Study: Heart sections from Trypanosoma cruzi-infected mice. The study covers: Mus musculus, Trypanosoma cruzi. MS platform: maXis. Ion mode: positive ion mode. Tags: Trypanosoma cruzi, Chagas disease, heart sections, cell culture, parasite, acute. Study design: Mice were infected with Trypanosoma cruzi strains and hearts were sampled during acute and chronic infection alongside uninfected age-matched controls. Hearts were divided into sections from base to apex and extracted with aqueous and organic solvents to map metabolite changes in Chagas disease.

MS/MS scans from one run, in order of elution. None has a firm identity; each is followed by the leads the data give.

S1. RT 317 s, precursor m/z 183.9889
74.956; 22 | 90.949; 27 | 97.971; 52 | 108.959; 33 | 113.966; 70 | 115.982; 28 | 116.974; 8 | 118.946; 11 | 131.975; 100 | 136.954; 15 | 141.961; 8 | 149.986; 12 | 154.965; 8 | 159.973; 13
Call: Reads as inorganic or metal-containing ion.

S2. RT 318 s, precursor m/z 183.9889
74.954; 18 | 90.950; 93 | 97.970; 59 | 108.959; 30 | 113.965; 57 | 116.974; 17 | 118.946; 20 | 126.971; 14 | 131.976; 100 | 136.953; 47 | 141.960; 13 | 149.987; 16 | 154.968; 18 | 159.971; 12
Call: Reads as inorganic or metal-containing ion.

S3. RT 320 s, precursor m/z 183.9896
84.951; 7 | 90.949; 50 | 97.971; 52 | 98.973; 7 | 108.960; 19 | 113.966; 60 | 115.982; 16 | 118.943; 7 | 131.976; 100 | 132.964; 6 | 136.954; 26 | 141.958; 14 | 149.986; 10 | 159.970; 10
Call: Reads as inorganic or metal-containing ion.

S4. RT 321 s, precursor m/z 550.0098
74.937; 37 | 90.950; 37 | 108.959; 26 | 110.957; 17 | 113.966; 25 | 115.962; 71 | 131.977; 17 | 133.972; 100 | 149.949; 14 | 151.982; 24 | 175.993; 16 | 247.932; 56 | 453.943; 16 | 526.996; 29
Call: Reads as inorganic or metal-containing ion. This scan alone may not settle the call.

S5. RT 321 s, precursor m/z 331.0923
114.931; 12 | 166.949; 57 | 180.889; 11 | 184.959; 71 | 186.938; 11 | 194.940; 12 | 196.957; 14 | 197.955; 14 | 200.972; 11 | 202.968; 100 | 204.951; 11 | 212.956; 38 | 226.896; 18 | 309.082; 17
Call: Likely iron adduct ion: FeC13H25NO3S+. This scan alone may not settle the call.

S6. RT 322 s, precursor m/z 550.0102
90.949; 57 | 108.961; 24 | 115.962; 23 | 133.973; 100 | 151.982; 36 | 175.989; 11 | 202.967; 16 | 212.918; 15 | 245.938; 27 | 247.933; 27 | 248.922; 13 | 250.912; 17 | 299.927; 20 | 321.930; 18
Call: Reads as inorganic or metal-containing ion. This scan alone may not settle the call.

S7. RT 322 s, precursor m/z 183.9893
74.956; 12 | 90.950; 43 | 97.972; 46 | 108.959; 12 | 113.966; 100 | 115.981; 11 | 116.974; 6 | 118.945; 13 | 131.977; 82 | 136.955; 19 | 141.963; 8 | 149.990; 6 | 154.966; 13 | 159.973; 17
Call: Reads as inorganic or metal-containing ion.

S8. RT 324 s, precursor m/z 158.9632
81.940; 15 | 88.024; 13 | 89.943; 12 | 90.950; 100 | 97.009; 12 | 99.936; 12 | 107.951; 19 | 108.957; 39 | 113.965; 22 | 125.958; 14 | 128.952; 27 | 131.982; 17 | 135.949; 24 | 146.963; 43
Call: Reads as inorganic or metal-containing ion.

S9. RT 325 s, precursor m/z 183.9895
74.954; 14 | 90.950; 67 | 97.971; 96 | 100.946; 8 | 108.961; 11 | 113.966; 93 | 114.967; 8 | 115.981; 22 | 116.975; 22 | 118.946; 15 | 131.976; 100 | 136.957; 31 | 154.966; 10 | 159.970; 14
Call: Reads as inorganic or metal-containing ion.

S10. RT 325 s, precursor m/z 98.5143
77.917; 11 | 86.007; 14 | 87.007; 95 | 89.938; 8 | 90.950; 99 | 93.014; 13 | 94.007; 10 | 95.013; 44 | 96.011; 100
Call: No formula scored well. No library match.

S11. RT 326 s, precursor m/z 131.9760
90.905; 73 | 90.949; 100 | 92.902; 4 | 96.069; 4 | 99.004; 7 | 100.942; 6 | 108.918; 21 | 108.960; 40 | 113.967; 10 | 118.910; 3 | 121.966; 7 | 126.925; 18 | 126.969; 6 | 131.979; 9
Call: Reads as inorganic or metal-containing ion.

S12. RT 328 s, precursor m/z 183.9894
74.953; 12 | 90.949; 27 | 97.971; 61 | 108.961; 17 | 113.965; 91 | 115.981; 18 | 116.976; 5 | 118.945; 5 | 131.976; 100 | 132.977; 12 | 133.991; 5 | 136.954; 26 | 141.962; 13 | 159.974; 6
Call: Reads as inorganic or metal-containing ion.

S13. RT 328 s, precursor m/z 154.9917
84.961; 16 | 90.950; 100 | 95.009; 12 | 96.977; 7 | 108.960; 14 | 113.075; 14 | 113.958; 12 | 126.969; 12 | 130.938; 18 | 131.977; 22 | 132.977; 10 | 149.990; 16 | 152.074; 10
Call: Reads as inorganic or metal-containing ion.

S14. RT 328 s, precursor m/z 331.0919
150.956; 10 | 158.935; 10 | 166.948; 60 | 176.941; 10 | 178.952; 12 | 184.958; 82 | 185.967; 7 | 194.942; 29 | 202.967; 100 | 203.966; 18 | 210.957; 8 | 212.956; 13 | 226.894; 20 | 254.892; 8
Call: Likely iron adduct ion: FeC13H25NO3S+.

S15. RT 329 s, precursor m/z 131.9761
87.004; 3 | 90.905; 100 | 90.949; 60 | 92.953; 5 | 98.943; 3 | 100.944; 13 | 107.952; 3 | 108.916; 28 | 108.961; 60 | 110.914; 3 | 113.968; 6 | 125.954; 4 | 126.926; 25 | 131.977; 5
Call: Reads as inorganic or metal-containing ion.

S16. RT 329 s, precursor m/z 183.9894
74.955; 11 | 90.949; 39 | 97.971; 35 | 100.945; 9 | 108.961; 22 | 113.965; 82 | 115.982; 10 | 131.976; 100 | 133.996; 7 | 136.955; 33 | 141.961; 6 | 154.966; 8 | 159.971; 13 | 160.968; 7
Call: Reads as inorganic or metal-containing ion.

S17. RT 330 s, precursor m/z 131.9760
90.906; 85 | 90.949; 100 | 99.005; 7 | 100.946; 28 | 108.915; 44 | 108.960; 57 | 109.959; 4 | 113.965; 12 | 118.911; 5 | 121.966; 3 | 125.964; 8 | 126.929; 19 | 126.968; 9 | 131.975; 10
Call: Reads as inorganic or metal-containing ion.

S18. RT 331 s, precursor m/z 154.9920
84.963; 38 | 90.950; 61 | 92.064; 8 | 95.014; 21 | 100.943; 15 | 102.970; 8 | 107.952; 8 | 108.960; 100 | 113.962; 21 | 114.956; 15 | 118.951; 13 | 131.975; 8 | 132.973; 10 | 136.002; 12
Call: Reads as inorganic or metal-containing ion. This scan alone may not settle the call.

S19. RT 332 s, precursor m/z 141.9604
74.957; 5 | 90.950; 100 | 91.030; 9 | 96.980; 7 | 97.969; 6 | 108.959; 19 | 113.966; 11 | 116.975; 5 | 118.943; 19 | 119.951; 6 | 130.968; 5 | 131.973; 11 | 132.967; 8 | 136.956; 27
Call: Reads as inorganic or metal-containing ion.

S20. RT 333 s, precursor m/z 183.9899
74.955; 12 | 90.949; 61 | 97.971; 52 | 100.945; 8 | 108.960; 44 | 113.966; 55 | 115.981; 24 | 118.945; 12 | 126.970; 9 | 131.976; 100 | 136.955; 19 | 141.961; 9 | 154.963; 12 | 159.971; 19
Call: Reads as inorganic or metal-containing ion.

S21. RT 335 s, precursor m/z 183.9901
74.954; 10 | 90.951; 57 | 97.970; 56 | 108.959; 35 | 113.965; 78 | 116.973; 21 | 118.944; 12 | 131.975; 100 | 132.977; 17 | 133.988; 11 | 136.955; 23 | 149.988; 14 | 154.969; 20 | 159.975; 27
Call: Reads as inorganic or metal-containing ion.

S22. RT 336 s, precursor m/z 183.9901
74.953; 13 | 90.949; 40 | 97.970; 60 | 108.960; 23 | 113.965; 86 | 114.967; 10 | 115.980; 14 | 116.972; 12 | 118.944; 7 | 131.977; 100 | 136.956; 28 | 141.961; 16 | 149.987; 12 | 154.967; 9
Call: Reads as inorganic or metal-containing ion.

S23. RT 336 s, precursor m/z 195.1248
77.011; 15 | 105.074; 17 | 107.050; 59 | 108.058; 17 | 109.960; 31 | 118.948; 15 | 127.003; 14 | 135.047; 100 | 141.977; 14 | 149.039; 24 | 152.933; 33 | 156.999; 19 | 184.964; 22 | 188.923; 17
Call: No formula scored well. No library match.

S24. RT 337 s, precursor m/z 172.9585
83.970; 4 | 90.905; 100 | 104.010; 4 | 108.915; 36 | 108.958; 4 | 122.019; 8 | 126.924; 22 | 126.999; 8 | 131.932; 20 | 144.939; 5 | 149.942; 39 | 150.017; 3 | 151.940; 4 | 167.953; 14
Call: Reads as inorganic or metal-containing ion.

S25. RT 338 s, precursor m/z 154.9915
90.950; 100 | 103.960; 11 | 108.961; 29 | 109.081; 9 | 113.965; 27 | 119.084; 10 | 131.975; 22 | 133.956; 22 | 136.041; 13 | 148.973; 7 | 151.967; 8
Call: Reads as inorganic or metal-containing ion.

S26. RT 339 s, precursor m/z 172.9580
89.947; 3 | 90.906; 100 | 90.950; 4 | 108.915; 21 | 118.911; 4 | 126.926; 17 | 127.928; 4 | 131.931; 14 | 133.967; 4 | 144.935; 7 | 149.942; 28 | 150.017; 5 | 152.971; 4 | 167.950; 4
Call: Reads as inorganic or metal-containing ion.

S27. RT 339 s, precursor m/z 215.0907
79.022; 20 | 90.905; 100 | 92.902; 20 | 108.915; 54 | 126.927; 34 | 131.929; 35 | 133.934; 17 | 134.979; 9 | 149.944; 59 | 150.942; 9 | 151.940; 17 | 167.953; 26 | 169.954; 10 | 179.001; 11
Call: Reads as inorganic or metal-containing ion.

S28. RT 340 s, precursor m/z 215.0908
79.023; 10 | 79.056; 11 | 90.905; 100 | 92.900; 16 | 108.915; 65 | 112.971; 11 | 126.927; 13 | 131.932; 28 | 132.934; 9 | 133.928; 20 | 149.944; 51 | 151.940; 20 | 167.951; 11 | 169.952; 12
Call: Reads as inorganic or metal-containing ion.

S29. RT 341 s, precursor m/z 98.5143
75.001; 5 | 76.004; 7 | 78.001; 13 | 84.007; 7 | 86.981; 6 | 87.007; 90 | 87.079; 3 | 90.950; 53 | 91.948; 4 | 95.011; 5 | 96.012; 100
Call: No formula scored well. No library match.
